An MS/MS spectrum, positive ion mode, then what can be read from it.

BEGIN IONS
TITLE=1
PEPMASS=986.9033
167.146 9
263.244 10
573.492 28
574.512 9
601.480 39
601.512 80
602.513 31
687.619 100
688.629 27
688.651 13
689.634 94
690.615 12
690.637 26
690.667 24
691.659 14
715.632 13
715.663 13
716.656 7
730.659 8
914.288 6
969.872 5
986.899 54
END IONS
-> No formula scored well. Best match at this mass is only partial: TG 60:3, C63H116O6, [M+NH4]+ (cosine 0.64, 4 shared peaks). It comes off at 10.7 min. Energy setting: 20.

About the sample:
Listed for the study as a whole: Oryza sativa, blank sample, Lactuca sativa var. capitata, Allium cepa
Mass spectrometer: Waters Xevo G2 Q-Tof
Run details: organism: Persea americana; tissue: pericarp
Dataset: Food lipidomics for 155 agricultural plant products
